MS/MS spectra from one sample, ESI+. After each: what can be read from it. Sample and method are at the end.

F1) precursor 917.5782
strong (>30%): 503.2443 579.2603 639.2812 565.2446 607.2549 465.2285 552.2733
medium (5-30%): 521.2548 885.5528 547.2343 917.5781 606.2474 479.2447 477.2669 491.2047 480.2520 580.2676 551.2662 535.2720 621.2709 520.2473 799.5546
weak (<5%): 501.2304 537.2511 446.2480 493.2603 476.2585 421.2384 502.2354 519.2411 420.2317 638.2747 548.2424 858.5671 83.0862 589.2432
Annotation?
Losses from the precursor: CH4O to 885.5528. Peaks explained: 639.2812 C36H39N4O7+, 579.2603 C34H35N4O5+, 565.2446 C33H33N4O5+. Best ion formula, uncertain: C56H77N4O7+. (p = 0.54). Elutes at 12.1 min.
Ranked candidates for C56H76N4O7 [M+H]+: 0.27 C=Cc1c(C)c2cc3nc(c4c5nc(cc6[nH]c(cc1[nH]2)c(C)c6CC)C(C)=C5C(=O)OC4(OC)C(=O)OC)C(CCC(=O)OCC=C(C)CCCC(C)CCCC(C)CCCC(C)C)C3C | 0.04 C=Cc1c2[nH]c(c1C)C=C1N=C(C(=C(O)C(=O)OC)C3=NC(=CC4=NC(=C2)C(C)=C4CC)C(C)=C3C(=O)OC)C(CCC(=O)OCC=C(C)CCCC(C)CCCC(C)CCCC(C)C)C1C | 0.69 none of these

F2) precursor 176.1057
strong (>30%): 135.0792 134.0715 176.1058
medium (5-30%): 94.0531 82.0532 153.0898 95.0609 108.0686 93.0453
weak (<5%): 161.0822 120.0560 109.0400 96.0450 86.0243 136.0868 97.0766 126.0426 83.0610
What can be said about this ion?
Low-mass fragments fit 134.0715 C7H8N3+. Elutes at 12.1 min.

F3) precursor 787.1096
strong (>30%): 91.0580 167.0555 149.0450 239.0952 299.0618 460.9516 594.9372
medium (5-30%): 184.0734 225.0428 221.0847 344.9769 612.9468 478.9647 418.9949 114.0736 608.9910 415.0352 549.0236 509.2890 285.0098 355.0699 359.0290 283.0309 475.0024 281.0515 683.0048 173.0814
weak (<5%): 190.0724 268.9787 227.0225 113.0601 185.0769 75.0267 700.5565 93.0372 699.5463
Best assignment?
Likely siloxane background ion. (p = 0.95). Elutes at 12.1 min.

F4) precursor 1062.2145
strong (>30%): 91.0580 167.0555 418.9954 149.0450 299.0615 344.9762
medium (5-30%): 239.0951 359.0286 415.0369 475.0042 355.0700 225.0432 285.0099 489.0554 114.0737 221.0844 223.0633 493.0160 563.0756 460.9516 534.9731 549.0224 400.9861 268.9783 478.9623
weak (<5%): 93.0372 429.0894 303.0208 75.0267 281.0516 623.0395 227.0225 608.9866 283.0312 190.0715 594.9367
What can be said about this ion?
Likely siloxane background ion. (p = 0.95). Elutes at 12.2 min.

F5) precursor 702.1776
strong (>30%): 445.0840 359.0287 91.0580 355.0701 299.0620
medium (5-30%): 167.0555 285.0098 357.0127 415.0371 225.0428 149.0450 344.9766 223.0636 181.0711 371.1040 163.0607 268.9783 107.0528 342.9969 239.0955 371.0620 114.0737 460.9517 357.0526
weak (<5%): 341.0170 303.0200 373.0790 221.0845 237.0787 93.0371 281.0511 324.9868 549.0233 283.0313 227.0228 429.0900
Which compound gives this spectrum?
Likely siloxane background ion. (p = 0.95). Elutes at 12.3 min.

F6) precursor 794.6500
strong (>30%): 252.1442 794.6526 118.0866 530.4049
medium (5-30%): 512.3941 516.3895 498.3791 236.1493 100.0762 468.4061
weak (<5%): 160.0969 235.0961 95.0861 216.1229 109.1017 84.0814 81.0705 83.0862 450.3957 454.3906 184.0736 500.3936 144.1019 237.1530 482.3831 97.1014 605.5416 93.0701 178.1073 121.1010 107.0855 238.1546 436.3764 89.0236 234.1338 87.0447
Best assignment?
Peaks explained: 516.3895 C28H54NO7+, 498.3791 C28H52NO6+, 252.1442 C10H22NO6+, 118.0866 C5H12NO2+. Best ion formula, uncertain: C47H88NO8+. (p = 0.56). Elutes at 12.3 min.

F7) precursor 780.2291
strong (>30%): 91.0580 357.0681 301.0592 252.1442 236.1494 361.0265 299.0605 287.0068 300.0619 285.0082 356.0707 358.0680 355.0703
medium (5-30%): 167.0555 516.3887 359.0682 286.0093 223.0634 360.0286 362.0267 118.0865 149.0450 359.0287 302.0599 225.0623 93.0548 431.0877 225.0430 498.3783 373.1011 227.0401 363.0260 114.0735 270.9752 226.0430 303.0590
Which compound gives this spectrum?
Low-mass fragments fit 149.0450 C5H9O5+, 118.0865 C5H12NO2+, 93.0548 C3H9O3+. Elutes at 12.4 min.

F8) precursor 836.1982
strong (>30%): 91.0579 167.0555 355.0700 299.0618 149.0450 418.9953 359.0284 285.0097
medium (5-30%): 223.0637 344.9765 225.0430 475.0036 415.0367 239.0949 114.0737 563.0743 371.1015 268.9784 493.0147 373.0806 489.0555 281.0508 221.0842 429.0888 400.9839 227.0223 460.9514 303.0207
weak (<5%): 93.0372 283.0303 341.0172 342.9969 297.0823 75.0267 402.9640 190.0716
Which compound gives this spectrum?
Likely siloxane background ion. (p = 0.95). Elutes at 12.4 min.

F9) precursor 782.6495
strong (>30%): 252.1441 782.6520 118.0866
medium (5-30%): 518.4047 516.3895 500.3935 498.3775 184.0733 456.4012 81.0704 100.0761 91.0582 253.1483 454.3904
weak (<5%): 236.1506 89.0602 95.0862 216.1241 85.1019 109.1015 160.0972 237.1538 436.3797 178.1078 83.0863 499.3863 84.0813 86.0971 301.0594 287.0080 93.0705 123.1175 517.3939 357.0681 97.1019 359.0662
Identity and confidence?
Main product ions: 252.1441 C10H22NO6+, 118.0866 C5H12NO2+. Best ion formula, uncertain: C46H88NO8+. (p = 0.65). Elutes at 12.4 min.

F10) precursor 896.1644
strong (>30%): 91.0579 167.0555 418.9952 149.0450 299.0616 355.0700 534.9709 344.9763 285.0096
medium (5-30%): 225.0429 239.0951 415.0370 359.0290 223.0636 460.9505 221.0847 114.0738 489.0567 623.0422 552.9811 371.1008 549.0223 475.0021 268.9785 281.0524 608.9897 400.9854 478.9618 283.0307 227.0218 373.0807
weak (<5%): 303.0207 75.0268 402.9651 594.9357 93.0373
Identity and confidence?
Likely siloxane background ion. This scan alone may not settle the call. (p = 0.93). Elutes at 12.5 min.

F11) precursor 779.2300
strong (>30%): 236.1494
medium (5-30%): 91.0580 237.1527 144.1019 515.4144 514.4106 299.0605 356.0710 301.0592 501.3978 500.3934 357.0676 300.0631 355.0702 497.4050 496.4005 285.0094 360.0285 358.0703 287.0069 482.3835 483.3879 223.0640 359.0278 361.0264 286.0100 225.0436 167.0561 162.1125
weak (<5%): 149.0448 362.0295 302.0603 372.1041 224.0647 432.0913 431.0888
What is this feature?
Low-mass fragments fit 162.1125 C7H16NO3+, 144.1019 C7H14NO2+. Elutes at 12.6 min.

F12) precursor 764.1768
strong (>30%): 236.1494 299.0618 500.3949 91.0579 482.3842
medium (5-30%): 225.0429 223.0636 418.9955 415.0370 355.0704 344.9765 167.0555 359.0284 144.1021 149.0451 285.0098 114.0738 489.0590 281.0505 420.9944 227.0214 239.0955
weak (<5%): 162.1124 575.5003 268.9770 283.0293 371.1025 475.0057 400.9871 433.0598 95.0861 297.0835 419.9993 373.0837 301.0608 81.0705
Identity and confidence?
Likely siloxane background ion. (p = 0.95). Elutes at 12.6 min.

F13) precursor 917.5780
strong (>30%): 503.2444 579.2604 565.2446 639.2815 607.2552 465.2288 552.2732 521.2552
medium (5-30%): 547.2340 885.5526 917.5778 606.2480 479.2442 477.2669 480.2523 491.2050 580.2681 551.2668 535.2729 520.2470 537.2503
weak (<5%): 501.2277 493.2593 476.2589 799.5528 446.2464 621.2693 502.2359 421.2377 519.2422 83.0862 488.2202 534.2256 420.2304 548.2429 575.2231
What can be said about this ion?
Losses from the precursor: CH4O to 885.5526. Fragment formulas: 579.2604 C34H35N4O5+, 565.2446 C33H33N4O5+. Best ion formula, uncertain: C56H77N4O7+. (p = 0.54). Elutes at 12.7 min.
Ranked candidates for C56H76N4O7 [M+H]+: 0.27 C=Cc1c(C)c2cc3nc(c4c5nc(cc6[nH]c(cc1[nH]2)c(C)c6CC)C(C)=C5C(=O)OC4(OC)C(=O)OC)C(CCC(=O)OCC=C(C)CCCC(C)CCCC(C)CCCC(C)C)C3C | 0.04 C=Cc1c2[nH]c(c1C)C=C1N=C(C(=C(O)C(=O)OC)C3=NC(=CC4=NC(=C2)C(C)=C4CC)C(C)=C3C(=O)OC)C(CCC(=O)OCC=C(C)CCCC(C)CCCC(C)CCCC(C)C)C1C | 0.69 none of these

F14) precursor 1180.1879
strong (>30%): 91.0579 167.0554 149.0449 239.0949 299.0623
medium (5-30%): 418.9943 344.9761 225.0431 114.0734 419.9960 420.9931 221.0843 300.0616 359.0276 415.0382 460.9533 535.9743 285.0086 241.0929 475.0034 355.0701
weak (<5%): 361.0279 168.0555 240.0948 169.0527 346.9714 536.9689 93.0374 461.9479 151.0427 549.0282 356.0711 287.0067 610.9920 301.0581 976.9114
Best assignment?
Likely siloxane background ion. (p = 0.95). Elutes at 12.7 min.

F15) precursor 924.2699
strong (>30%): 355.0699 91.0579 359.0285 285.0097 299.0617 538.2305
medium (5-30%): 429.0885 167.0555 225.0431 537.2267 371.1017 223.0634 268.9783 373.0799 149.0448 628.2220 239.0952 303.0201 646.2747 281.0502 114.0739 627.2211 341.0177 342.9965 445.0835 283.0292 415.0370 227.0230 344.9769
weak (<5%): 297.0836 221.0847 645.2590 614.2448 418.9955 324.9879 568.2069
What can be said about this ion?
Likely siloxane background ion. (p = 0.95). Elutes at 12.7 min.

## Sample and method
Source given for the study: environmental samples
MS platform: Q Exactive
Preparation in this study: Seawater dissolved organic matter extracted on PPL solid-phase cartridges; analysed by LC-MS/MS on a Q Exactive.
Setting: coastal survey (SMART)
Material: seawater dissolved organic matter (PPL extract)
Extract: PPL solid phase extraction
Data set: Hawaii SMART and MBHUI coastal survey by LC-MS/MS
